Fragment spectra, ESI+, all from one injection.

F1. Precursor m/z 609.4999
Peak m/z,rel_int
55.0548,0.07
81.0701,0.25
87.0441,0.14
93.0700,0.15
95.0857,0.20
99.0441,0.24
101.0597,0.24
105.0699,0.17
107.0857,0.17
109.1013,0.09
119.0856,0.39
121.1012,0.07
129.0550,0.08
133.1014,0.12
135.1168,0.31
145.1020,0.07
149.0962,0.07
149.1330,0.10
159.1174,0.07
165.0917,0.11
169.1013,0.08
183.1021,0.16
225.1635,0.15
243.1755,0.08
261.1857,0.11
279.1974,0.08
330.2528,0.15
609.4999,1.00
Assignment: Small ions: 169.1013 C13H13+, 165.0917 C10H13O2+, 159.1174 C12H15+, 149.1330 C11H17+, 149.0962 C10H13O+, 145.1020 C11H13+, 129.0550 C6H9O3+, 119.0856 C9H11+, 109.1013 C8H13+, 107.0857 C8H11+, 105.0699 C8H9+, 101.0597 C5H9O2+, 99.0441 C5H7O2+, 95.0857 C7H11+, 93.0700 C7H9+, 87.0441 C4H7O2+, 81.0701 C6H9+, 55.0548 C4H7+. Formula candidates: C39H65N2O3+ 0.19. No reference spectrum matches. Retention 439 s.

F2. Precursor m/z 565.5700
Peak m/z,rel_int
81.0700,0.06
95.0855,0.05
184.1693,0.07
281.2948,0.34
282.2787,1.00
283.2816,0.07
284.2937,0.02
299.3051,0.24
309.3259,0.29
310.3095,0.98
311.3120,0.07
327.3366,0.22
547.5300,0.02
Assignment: [M+H]+ of C36H72N2O2; probably N-[2-(hexadecanoylamino)ethyl]octadecanamide, CCCCCCCCCCCCCCCCCC(=O)NCCNC(=O)CCCCCCCCCCCCCCC or a near isomer. Estimated probability 0.73. Retention 441 s.
Peak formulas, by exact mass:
327.3366 C20H43N2O+
310.3095 C20H40NO+
309.3259 C20H41N2+
299.3051 C18H39N2O+
282.2787 C18H36NO+
281.2948 C18H37N2+
184.1693 C11H22NO+
95.0855 C7H11+
81.0700 C6H9+
Structure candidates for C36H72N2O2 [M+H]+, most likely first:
N-[2-(hexadecanoylamino)ethyl]octadecanamide, CCCCCCCCCCCCCCCCCC(=O)NCCNC(=O)CCCCCCCCCCCCCCC, p=0.73
none of these, p=0.27

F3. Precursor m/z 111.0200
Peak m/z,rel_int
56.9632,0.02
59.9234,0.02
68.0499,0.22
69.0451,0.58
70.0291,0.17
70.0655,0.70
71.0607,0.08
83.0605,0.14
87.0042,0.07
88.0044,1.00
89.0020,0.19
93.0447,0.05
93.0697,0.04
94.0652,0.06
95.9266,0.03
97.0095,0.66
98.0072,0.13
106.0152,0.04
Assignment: No formula scored well. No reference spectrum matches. Retention 446 s.

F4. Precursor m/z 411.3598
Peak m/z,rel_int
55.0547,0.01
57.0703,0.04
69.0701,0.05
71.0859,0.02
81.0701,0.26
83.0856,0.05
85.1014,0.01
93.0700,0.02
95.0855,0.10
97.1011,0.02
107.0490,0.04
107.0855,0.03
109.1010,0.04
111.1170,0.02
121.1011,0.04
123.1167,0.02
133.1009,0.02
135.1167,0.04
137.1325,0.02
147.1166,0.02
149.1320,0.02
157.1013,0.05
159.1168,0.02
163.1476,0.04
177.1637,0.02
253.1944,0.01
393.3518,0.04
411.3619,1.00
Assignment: C29H47O+; most likely C29H46O as [M+H]+. No structure assigned. Estimated probability 0.81. Retention 446 s.
Peak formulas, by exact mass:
411.3619 precursor
393.3518 C29H45+ (loss of H2O)
253.1944 C19H25+
177.1637 C13H21+
163.1476 C12H19+
159.1168 C12H15+
157.1013 C12H13+
149.1320 C11H17+
147.1166 C11H15+
137.1325 C10H17+
123.1167 C9H15+
111.1170 C8H15+
109.1010 C8H13+
107.0855 C8H11+
107.0490 C7H7O+
97.1011 C7H13+
95.0855 C7H11+
93.0700 C7H9+
85.1014 C6H13+
83.0856 C6H11+
81.0701 C6H9+
71.0859 C5H11+
69.0701 C5H9+
57.0703 C4H9+
55.0547 C4H7+
Structure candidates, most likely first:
Stigmasta-3,5-dien-7-one, CCC(CCC(C)C1CCC2C3C(=O)C=C4C=CCCC4(C)C3CCC12C)C(C)C as [M+H]+, p=0.32
CCC(CCC(C)C1CCC2C3C(=O)C=C4CC(O)CCC4(C)C3CCC12C)C(C)C as [M+H-H2O]+, p=0.06
Stigmasta-4,6-dien-3-one, CCC(CCC(C)C1CCC2C3C=CC4=CC(=O)CCC4(C)C3CCC12C)C(C)C as [M+H]+, p=0.04
none of these, p=0.58

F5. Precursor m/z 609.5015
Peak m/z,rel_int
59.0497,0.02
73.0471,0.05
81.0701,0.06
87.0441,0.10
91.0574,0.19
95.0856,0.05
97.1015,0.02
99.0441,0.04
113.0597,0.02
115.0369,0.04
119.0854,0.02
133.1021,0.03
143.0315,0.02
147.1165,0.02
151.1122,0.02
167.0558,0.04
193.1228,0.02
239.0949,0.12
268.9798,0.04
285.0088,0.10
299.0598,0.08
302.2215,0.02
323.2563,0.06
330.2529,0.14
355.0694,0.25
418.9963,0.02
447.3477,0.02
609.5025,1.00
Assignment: Small ions: 151.1122 C10H15O+, 147.1165 C11H15+, 119.0854 C9H11+, 113.0597 C6H9O2+, 99.0441 C5H7O2+, 97.1015 C7H13+, 95.0856 C7H11+, 87.0441 C4H7O2+, 81.0701 C6H9+, 59.0497 C3H7O+. No formula scored well. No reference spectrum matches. Retention 450 s.

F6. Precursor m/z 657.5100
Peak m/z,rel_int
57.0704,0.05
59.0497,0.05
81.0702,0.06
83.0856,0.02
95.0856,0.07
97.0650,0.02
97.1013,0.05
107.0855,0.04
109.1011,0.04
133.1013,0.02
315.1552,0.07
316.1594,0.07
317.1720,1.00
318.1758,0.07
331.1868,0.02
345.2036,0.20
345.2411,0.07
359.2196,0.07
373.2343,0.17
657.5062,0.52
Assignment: Small ions: 95.0856 C7H11+, 81.0702 C6H9+. No formula scored well. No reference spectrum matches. Retention 450 s.

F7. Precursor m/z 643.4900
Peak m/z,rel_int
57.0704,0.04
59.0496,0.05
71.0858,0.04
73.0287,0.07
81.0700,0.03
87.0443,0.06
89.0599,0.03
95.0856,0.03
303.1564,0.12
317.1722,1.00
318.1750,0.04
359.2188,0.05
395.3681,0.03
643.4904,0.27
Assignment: Small ions: 87.0443 C4H7O2+, 73.0287 C3H5O2+, 59.0496 C3H7O+. Formula candidates: C35H67N2O8+ 0.17; C38H68NaO6+ 0.16. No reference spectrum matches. Retention 451 s.

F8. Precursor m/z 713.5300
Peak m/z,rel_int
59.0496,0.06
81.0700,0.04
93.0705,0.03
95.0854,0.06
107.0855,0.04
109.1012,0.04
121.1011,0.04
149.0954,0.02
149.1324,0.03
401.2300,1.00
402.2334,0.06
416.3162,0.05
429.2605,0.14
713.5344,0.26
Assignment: Small ions: 95.0854 C7H11+, 59.0496 C3H7O+. No formula scored well. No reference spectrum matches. Retention 452 s.

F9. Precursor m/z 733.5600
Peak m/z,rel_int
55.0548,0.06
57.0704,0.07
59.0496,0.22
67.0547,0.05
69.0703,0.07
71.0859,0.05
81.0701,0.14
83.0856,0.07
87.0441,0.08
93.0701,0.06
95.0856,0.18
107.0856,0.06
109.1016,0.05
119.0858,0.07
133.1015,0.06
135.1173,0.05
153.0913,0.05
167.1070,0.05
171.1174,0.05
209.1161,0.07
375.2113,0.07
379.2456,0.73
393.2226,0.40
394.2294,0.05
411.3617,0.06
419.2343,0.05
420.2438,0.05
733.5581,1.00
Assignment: Small ions: 171.1174 C13H15+, 119.0858 C9H11+, 109.1016 C8H13+, 107.0856 C8H11+, 95.0856 C7H11+, 93.0701 C7H9+, 87.0441 C4H7O2+, 83.0856 C6H11+, 81.0701 C6H9+, 71.0859 C5H11+, 69.0703 C5H9+, 67.0547 C5H7+, 59.0496 C3H7O+, 57.0704 C4H9+, 55.0548 C4H7+. No formula scored well. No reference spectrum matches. Retention 455 s.

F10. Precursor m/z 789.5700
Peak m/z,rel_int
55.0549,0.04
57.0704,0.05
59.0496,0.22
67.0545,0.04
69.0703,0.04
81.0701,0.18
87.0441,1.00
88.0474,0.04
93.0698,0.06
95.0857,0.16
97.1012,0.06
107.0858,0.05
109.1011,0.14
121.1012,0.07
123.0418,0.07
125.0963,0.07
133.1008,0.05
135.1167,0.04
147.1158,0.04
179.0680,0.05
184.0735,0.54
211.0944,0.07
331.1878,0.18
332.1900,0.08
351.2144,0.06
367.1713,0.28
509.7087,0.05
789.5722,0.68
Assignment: Small ions: 109.1011 C8H13+, 107.0858 C8H11+, 97.1012 C7H13+, 95.0857 C7H11+, 93.0698 C7H9+, 87.0441 C4H7O2+, 81.0701 C6H9+, 59.0496 C3H7O+. No formula scored well. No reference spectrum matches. Retention 458 s.

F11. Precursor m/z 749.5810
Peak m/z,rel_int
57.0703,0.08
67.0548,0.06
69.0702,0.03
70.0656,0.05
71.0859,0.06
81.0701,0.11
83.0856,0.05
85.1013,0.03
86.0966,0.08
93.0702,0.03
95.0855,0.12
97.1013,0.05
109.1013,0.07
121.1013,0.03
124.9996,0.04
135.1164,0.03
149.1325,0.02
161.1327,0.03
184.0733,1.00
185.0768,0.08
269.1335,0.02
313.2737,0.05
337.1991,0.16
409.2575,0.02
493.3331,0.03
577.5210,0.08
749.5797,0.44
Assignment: Small ions: 109.1013 C8H13+, 97.1013 C7H13+, 95.0855 C7H11+, 86.0966 C5H12N+, 83.0856 C6H11+, 81.0701 C6H9+, 71.0859 C5H11+, 70.0656 C4H8N+, 67.0548 C5H7+, 57.0703 C4H9+. Formula candidates: C40H82N2O8P+ 0.48. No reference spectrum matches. Retention 460 s.

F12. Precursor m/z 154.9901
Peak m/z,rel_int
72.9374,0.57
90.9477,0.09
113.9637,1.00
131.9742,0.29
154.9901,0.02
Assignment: Likely inorganic or metal-containing ion. Estimated probability 0.80. Retention 465 s.

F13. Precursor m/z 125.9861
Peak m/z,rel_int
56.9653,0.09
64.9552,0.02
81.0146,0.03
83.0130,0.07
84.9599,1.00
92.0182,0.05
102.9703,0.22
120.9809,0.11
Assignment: Reads as calcium adduct ion (CaC3H4NO2+). Estimated probability 0.65. Retention 465 s.

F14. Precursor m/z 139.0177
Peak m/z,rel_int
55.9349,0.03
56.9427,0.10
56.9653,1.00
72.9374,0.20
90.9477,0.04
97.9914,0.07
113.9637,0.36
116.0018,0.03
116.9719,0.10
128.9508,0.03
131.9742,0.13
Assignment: Likely inorganic or metal-containing ion. Estimated probability 0.80. Retention 467 s.

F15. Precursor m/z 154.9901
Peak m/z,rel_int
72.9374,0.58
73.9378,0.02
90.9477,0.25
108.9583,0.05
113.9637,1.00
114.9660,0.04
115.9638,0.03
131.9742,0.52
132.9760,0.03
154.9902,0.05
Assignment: Likely inorganic or metal-containing ion. Estimated probability 0.80. Retention 470 s.

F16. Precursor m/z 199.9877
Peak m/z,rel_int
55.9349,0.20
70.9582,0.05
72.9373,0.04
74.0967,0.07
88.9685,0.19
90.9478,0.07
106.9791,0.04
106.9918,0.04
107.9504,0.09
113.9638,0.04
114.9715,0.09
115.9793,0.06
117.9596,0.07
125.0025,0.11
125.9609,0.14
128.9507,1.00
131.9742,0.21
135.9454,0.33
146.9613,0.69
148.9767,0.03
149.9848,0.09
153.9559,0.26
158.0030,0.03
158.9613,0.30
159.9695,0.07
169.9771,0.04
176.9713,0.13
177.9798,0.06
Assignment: Likely inorganic or metal-containing ion. Estimated probability 0.80. Retention 471 s.

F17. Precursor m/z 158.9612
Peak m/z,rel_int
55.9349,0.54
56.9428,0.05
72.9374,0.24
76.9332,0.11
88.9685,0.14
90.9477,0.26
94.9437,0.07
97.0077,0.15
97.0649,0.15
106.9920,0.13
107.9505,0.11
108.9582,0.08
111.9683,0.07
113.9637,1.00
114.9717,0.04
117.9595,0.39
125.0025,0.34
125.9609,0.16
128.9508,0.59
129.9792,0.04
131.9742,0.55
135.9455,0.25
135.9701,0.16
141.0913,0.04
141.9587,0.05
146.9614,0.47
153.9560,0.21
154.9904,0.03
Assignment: Likely inorganic or metal-containing ion. Estimated probability 0.80. Retention 471 s.

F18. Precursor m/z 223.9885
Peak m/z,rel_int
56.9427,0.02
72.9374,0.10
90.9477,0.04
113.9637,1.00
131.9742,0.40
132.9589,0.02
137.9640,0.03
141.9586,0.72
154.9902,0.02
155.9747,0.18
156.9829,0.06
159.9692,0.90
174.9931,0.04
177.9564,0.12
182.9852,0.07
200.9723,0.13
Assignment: Likely inorganic or metal-containing ion. Estimated probability 0.80. Retention 472 s.

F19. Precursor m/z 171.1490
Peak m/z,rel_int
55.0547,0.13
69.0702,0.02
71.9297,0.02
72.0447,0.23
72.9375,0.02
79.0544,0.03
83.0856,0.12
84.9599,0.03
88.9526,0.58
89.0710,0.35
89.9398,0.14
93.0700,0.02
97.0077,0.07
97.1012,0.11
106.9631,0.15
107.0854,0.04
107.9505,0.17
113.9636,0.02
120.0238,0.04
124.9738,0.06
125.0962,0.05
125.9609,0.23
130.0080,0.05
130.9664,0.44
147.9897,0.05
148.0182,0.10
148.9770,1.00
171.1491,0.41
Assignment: C9H19N2O+; most likely C9H18N2O as [M+H]+. No structure assigned. Some main peaks are unassigned, so the spectrum may be mixed. Retention 475 s.

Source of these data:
Species: Homo sapiens
Mass spectrometer: Q Exactive
Study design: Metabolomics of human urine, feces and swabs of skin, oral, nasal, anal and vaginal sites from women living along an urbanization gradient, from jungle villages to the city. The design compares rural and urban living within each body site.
Method: C18 positive ESI, Q Exactive
Material: feces
Extract: ethanol-water (9:1)
Clinical group: healthy
Data set: Amerindians UrbanizationGradient
